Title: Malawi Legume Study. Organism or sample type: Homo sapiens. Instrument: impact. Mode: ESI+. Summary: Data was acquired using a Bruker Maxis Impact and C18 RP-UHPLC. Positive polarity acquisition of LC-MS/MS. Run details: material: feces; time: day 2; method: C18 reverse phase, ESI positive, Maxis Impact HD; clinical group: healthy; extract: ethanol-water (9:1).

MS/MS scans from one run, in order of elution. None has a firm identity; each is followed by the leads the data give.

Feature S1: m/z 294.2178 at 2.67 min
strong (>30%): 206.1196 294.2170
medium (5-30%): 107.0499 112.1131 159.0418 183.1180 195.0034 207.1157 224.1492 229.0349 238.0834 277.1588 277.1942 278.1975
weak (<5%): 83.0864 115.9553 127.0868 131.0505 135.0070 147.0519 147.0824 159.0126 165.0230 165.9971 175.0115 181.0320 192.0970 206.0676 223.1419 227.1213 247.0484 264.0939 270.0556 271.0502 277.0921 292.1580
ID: Ion formula probably C16H28N3O2+.

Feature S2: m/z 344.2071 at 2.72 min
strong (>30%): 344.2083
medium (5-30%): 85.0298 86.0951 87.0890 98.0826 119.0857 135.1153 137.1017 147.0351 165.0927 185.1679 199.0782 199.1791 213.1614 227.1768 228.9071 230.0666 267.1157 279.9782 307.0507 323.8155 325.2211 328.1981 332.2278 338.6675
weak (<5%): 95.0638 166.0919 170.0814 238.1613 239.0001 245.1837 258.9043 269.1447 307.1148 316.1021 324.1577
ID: Ion formula probably C17H30NO6+. This spectrum alone may not be enough to confirm it.

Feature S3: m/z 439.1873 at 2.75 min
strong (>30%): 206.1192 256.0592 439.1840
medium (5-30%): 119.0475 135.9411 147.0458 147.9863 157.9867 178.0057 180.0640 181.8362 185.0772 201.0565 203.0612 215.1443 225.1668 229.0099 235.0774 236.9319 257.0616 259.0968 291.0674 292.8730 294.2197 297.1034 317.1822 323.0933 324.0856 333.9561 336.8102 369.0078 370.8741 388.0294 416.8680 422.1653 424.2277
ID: Ion formula probably C24H27N2O6+. This scan alone may not settle the call.
